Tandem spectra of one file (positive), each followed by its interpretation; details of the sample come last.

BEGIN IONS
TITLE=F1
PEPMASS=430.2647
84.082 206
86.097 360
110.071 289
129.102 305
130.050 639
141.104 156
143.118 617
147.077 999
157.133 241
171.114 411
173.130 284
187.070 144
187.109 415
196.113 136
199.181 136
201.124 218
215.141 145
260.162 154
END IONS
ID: Likely formula C19H35N5O6 ([M+H]+, ion C19H36N5O6+). It comes off at 2.6 min.
Peak assignments: 260.162 C16H22NO2+ (loss of C3H14N4O4) | 201.124 C9H17N2O3+ | 199.181 C11H23N2O+ | 196.113 C14H14N+ | 187.109 C11H13N3+• | 187.070 C7H11N2O4+ | 157.133 C8H17N2O+ | 147.077 C5H11N2O3+ | 143.118 C7H15N2O+ | 130.050 C5H8NO3+ | 129.102 C6H13N2O+ | 110.071 C5H8N3+ | 86.097 C5H12N+

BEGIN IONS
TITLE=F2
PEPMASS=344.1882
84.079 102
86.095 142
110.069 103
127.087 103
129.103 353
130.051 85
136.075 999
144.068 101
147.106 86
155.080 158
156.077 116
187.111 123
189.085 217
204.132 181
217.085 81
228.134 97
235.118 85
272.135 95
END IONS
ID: Fragments with one fitting formula: 127.087 C6H11N2O+, 86.095 C5H12N+. Formula: undetermined. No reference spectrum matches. It comes off at 2.6 min.

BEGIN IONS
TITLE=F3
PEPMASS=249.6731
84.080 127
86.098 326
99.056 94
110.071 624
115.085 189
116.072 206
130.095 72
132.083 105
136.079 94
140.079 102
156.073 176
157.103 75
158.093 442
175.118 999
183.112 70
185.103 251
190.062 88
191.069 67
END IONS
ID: Formula: undetermined. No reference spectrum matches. It comes off at 2.6 min.

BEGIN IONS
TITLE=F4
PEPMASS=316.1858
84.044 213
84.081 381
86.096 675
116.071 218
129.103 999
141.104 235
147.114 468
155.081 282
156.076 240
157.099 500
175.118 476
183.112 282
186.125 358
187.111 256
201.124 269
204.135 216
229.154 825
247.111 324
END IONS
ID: Likely formula C14H25N3O5 ([M+H]+, ion C14H26N3O5+). It comes off at 2.6 min.
Peak assignments: 229.154 C11H21N2O3+ (loss of C3H5NO2) | 201.124 C9H17N2O3+ (loss of C5H9NO2) | 187.111 C13H15O+ (loss of CH11N3O4) | 183.112 C9H15N2O2+ (loss of C5H11NO3) | 156.076 C6H10N3O2+ (loss of C8H16O3) | 155.081 C7H11N2O2+ (loss of C7H15NO3) | 129.103 C6H13N2O+ (loss of C8H13NO4) | 116.071 C5H10NO2+ | 86.096 C5H12N+ | 84.081 C5H10N+ | 84.044 C4H6NO+

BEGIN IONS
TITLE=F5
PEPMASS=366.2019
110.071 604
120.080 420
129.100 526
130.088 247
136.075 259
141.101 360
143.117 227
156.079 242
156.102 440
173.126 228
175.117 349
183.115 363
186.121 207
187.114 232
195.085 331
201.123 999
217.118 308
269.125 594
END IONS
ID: Tentative composition C18H28N3O5+. It comes off at 2.6 min.
Peak assignments: 217.118 C9H17N2O4+ (loss of C9H11NO) | 201.123 C9H17N2O3+ (loss of C9H11NO2) | 183.115 C14H15+ (loss of C4H13N3O5) | 173.126 C8H17N2O2+ (loss of C10H11NO3) | 156.102 C8H14NO2+ | 143.117 C7H15N2O+ | 141.101 C7H13N2O+ | 136.075 C8H10NO+ | 120.080 C8H10N+ | 110.071 C5H8N3+
Ranked candidates for C18H27N3O5 [M+H]+: Ser-Leu-Phe, CC(C)CC(NC(=O)C(N)CO)C(=O)NC(Cc1ccccc1)C(=O)O 0.20 | Ser-Ile-Phe, CCC(C)C(NC(=O)C(N)CO)C(=O)NC(Cc1ccccc1)C(=O)O 0.05 | Leu-Ser-Phe, CC(C)CC(N)C(=O)NC(CO)C(=O)NC(Cc1ccccc1)C(=O)O 0.05 | CC(C)CC(NC(=O)C(O)CN)C(=O)NC(Cc1ccccc1)C(=O)O 0.03 | something else 0.67

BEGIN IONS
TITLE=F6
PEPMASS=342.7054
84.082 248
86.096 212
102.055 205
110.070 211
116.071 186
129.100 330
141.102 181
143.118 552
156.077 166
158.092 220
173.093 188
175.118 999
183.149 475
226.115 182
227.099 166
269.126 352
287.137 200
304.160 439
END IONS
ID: Fragments with one fitting formula: 116.071 C5H10NO2+, 102.055 C4H8NO2+, 86.096 C5H12N+. Commonly read as 86.096 (leucine or isoleucine immonium), though other structures fit. Formula: undetermined. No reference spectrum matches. It comes off at 2.7 min.

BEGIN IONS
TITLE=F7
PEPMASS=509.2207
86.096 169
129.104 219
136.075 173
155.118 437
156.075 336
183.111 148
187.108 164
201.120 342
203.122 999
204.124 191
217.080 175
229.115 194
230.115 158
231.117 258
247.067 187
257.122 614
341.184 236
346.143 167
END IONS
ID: Fragments with one fitting formula: 155.118 C8H15N2O+, 86.096 C5H12N+. Commonly read as 86.096 (leucine or isoleucine immonium), though other structures fit. Formula: undetermined. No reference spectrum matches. It comes off at 2.7 min.

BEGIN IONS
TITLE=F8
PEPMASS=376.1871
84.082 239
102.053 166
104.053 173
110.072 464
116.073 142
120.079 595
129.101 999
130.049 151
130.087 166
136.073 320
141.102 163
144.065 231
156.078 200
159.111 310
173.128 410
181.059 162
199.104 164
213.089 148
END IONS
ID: Fragments with one fitting formula: 144.065 C6H10NO3+, 130.049 C5H8NO3+. Formula: undetermined. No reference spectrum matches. It comes off at 2.7 min.

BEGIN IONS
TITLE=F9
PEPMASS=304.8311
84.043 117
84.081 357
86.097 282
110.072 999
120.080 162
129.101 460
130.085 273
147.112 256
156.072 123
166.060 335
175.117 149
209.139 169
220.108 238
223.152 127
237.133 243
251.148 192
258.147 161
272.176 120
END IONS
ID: Fragments with one fitting formula: 86.097 C5H12N+, 84.081 C5H10N+. Commonly read as 86.097 (leucine or isoleucine immonium), 84.081 (lysine or pipecolate immonium), though other structures fit. Formula: undetermined. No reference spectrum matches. It comes off at 2.7 min.

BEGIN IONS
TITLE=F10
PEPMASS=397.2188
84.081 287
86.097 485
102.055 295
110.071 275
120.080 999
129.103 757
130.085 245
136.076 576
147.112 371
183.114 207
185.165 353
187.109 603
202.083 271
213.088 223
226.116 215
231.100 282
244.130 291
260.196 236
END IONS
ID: Fragments with one fitting formula: 136.076 C8H10NO+, 129.103 C6H13N2O+, 102.055 C4H8NO2+, 86.097 C5H12N+, 84.081 C5H10N+. Commonly read as 136.076 (tyrosine immonium), 86.097 (leucine or isoleucine immonium), 84.081 (lysine or pipecolate immonium), though other structures fit. Formula: undetermined. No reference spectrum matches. It comes off at 2.7 min.

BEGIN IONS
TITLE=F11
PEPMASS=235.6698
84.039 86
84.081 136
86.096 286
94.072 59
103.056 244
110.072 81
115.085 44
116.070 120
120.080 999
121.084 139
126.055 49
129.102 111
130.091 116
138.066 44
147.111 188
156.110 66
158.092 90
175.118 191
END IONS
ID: Formula: undetermined. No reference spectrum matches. It comes off at 2.7 min.

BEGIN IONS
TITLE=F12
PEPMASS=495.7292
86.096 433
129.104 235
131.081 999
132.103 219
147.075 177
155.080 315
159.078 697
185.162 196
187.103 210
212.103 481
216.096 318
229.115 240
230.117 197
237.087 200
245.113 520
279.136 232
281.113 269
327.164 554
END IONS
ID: Fragments with one fitting formula: 147.075 C5H11N2O3+, 131.081 C5H11N2O2+, 86.096 C5H12N+. Commonly read as 86.096 (leucine or isoleucine immonium), though other structures fit. Formula: undetermined. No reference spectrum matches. It comes off at 2.7 min.

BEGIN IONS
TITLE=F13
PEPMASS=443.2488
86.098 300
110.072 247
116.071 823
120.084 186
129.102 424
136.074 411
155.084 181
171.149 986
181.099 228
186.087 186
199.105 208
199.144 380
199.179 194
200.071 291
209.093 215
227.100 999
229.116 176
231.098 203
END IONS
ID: Likely formula C20H34N4O7 ([M+H]+, ion C20H35N4O7+). This scan alone may not settle the call. It comes off at 2.7 min.
Peak assignments: 231.098 C9H15N2O5+ | 229.116 C10H17N2O4+ | 227.100 C10H15N2O4+ | 209.093 C10H13N2O3+ | 200.071 C12H10NO2+ | 199.179 C11H23N2O+ | 199.144 C10H19N2O2+ | 186.087 C7H12N3O3+ | 181.099 C14H13+ | 171.149 C9H19N2O+ | 155.084 C12H11+ | 136.074 C8H10NO+ | 129.102 C6H13N2O+ | 116.071 C5H10NO2+
Ranked candidates for C20H34N4O7 [M+H]+: CC(C)C(N)C(=O)NC(C(=O)NC(CCC(=O)O)C(=O)N1CCCC1C(=O)O)C(C)C (in silico) 0.12 | CCC(C)C(NC(=O)C(C)(C)N)C(=O)NC(CCC(=O)O)C(=O)N1CCCC1C(=O)O (in silico) 0.03 | something else 0.85

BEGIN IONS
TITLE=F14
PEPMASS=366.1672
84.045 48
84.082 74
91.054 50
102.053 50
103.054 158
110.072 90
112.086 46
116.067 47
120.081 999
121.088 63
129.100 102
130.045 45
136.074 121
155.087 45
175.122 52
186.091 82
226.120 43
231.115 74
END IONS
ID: Fragments with one fitting formula: 120.081 C8H10N+, 103.054 C8H7+, 91.054 C7H7+. Commonly read as 120.081 (phenylalanine immonium), though other structures fit. Formula: undetermined. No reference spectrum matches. It comes off at 2.7 min.

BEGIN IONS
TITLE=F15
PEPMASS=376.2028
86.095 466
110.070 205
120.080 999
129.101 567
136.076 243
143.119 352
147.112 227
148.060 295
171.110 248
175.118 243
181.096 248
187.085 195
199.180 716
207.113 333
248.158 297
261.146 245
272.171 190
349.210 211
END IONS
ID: Fragments with one fitting formula: 147.112 C6H15N2O2+, 136.076 C8H10NO+, 120.080 C8H10N+, 86.095 C5H12N+. Commonly read as 136.076 (tyrosine immonium), 120.080 (phenylalanine immonium), 86.095 (leucine or isoleucine immonium), though other structures fit. Formula: undetermined. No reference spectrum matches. It comes off at 2.8 min.

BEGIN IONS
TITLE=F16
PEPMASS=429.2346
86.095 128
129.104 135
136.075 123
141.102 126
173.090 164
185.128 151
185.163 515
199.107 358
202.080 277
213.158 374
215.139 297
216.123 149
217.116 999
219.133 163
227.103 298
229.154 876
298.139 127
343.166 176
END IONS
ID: Tentative composition C19H33N4O7+. This scan alone may not settle the call. It comes off at 2.8 min.
Peak assignments: 298.139 C13H20N3O5+ (loss of C6H13NO2) | 229.154 C11H21N2O3+ | 227.103 C10H15N2O4+ | 219.133 C9H19N2O4+ | 217.116 C9H17N2O4+ | 216.123 C10H18NO4+ | 215.139 C10H19N2O3+ | 213.158 C11H21N2O2+ | 202.080 C7H12N3O4+ | 199.107 C9H15N2O3+ | 185.163 C10H21N2O+ | 185.128 C9H17N2O2+ | 141.102 C7H13N2O+ | 136.075 C8H10NO+ | 86.095 C5H12N+

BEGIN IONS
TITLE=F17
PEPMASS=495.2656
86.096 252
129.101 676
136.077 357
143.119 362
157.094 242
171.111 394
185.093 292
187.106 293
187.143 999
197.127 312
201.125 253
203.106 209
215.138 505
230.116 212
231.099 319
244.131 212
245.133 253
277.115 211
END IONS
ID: Fragments with one fitting formula: 86.096 C5H12N+. Commonly read as 86.096 (leucine or isoleucine immonium), though other structures fit. Formula: undetermined. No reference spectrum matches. It comes off at 2.9 min.

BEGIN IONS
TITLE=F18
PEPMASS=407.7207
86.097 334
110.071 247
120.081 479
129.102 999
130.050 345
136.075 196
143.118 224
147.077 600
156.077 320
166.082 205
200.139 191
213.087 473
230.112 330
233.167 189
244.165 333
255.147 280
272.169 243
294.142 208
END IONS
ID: Fragments with one fitting formula: 143.118 C7H15N2O+, 129.102 C6H13N2O+, 120.081 C8H10N+, 86.097 C5H12N+. Commonly read as 120.081 (phenylalanine immonium), 86.097 (leucine or isoleucine immonium), though other structures fit. Formula: undetermined. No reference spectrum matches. It comes off at 2.9 min.

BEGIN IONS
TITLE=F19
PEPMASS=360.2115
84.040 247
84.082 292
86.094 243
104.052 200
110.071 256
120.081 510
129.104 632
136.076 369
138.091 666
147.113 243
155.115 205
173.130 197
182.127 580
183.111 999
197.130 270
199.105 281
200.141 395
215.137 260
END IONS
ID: Likely formula C16H29N3O6 ([M+H]+, ion C16H30N3O6+). This scan alone may not settle the call. It comes off at 2.9 min.
Peak assignments: 215.137 C10H19N2O3+ (loss of C6H11NO3) | 200.141 C14H18N+ (loss of C2H12N2O6) | 182.127 C9H16N3O+ (loss of C7H14O5) | 147.113 C6H15N2O2+ | 138.091 C8H12NO+ | 136.076 C8H10NO+ | 120.081 C8H10N+ | 110.071 C5H8N3+ | 84.082 C5H10N+

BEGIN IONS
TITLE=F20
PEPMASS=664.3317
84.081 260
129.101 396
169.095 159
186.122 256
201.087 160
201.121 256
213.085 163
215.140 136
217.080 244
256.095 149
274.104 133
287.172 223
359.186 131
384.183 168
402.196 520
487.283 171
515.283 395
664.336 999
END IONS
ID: Fragments with one fitting formula: 84.081 C5H10N+. Commonly read as 84.081 (lysine or pipecolate immonium), though other structures fit. Formula: undetermined. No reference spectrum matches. It comes off at 2.9 min.

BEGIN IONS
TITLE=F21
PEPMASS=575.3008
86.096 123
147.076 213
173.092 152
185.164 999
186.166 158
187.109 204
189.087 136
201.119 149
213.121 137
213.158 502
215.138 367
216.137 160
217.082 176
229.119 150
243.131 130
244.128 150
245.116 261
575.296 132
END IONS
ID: Fragments with one fitting formula: 147.076 C5H11N2O3+, 86.096 C5H12N+. Formula: undetermined. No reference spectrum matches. It comes off at 2.9 min.

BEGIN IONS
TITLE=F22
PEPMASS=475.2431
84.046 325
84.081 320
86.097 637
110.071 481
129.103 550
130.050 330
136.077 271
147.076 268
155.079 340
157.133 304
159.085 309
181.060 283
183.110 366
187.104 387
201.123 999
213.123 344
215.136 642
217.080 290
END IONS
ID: Tentative composition C25H35N2O7+. It comes off at 2.9 min.
Peak assignments: 217.080 C8H13N2O5+ | 213.123 C10H17N2O3+ | 201.123 C9H17N2O3+ | 181.060 C8H9N2O3+ | 157.133 C8H17N2O+ | 147.076 C5H11N2O3+ | 130.050 C5H8NO3+ | 129.103 C6H13N2O+ | 86.097 C5H12N+ | 84.081 C5H10N+

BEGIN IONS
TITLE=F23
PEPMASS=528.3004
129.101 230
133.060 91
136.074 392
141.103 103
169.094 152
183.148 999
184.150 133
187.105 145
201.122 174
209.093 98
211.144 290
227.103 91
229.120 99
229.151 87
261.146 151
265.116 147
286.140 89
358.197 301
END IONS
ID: Formula: undetermined. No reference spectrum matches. It comes off at 2.9 min.

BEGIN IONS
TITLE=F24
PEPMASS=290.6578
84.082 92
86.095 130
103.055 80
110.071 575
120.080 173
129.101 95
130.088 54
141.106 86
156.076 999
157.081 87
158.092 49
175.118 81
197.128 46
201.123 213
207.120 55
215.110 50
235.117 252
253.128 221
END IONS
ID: Fragments with one fitting formula: 86.095 C5H12N+. Formula: undetermined. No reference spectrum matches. It comes off at 2.9 min.

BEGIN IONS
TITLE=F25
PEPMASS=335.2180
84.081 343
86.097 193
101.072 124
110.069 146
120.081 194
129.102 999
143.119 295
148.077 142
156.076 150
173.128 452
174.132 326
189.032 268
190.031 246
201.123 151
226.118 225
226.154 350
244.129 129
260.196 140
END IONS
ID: Fragments with one fitting formula: 120.081 C8H10N+, 101.072 C4H9N2O+, 84.081 C5H10N+. Commonly read as 120.081 (phenylalanine immonium), 84.081 (lysine or pipecolate immonium), though other structures fit. Formula: undetermined. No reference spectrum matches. It comes off at 2.9 min.

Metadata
Source: Mus musculus
MS platform: maXis
Material: duodenum
Treatment: vehicle gavage
Background: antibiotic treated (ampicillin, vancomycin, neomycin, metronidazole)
Extract: methanol-water (7:3)
Health: healthy
Method: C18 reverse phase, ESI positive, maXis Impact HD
Study: Antibiotic Mice All Tissue
